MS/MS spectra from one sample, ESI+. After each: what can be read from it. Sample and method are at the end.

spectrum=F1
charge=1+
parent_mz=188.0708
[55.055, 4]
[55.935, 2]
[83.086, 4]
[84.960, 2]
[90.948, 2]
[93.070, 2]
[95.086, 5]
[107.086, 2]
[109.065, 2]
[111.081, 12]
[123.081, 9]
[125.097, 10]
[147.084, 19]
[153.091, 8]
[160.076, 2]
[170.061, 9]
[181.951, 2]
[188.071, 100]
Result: Best ion formula, uncertain: C11H10NO2+. Possibly formed in the source. Eluted at 1.8 min.

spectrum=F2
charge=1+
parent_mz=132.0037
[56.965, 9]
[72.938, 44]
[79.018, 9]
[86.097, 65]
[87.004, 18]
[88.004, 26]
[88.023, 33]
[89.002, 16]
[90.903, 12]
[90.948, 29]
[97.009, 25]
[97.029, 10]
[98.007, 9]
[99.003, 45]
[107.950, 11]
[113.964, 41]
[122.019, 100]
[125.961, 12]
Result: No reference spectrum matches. No confident formula. Eluted at 1.8 min.

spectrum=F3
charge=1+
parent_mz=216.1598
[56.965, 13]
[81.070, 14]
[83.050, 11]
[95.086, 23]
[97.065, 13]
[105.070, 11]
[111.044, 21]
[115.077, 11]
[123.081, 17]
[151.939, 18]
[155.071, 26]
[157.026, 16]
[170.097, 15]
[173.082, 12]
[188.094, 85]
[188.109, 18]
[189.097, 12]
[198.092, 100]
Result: Best ion formula, uncertain: C11H22NO3+. Eluted at 1.9 min.

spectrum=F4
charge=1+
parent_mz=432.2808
[87.044, 5] = C4H7O2+
[89.060, 100] = C4H9O2+ (*CCOCCO)
[90.063, 2]
[131.070, 2]
[133.086, 58] = C6H13O3+ (*CCOCCOCCO)
[177.112, 16] = C8H17O4+ (*CCOCCOCCOCCO)
[221.139, 2]
[415.254, 11] = C18H39O10+ (NH3 lost)
Result: Likely Nonaethylene glycol, OCCOCCOCCOCCOCCOCCOCCOCCOCCO (C18H38O10, [M+NH4]+). (p = 0.88). Eluted at 1.9 min.
Ranked candidates for C18H38O10 [M+NH4]+: 0.88 Nonaethylene glycol, OCCOCCOCCOCCOCCOCCOCCOCCOCCO | 0.12 none of these

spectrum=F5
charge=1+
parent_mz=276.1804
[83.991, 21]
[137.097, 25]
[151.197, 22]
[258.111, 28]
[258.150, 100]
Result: The ion is C13H26NO5+. A better scan would help confirm this. Eluted at 1.9 min.

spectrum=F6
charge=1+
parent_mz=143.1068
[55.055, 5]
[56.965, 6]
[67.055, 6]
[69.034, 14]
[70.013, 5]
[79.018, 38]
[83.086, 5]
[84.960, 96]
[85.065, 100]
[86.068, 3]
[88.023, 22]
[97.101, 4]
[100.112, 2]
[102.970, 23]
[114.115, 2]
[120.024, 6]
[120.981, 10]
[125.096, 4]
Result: The ion is C8H15O2+. Much of the strong signal is not assigned to this ion. Eluted at 1.9 min.

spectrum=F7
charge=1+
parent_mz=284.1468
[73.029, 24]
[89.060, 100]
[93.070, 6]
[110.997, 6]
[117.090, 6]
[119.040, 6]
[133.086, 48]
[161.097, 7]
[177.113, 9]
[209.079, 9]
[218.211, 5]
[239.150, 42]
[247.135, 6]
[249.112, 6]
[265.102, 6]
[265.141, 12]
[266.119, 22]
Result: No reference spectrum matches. Candidate ion formulas, none certain: C12H23NNaO5+ 0.09. Small ions: 93.070 C7H9+, 89.060 C4H9O2+, 73.029 C3H5O2+. Commonly read as 89.060 (polyethylene glycol unit), though other structures fit. Eluted at 1.9 min.

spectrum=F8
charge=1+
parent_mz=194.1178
[58.066, 16] = C3H8N+
[89.060, 4]
[93.070, 2]
[107.049, 3] = C7H7O+ (C4H9NO lost)
[133.086, 1]
[135.044, 48] = C8H7O2+ (C3H9N lost)
[136.048, 2]
[148.087, 1]
[149.060, 2] = C9H9O2+ (C2H7N lost)
[149.080, 2]
[153.055, 1]
[170.974, 2]
[194.118, 100] = precursor
Result: Ion C11H16NO2+, likely [M]+ of C11H16NO2; structure open. (p = 0.86). Eluted at 1.9 min.
Ranked candidates for C11H16NO2 [M]+: 0.57 (4-carboxyphenyl)methyl-trimethylazanium, C[N+](C)(C)Cc1ccc(C(=O)O)cc1 | 0.06 (3-carboxyphenyl)methyl-trimethylazanium, C[N+](C)(C)Cc1cccc(C(=O)O)c1 | 0.37 none of these

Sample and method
Source given for the study: environmental samples
Mass spectrometer: Q Exactive
Study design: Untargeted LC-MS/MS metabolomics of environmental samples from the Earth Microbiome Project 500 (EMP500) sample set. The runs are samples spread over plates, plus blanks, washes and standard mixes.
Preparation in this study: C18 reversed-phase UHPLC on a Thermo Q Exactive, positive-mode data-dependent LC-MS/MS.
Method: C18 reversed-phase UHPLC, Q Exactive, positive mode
Project: EMP 500 Metabolomics
MassIVE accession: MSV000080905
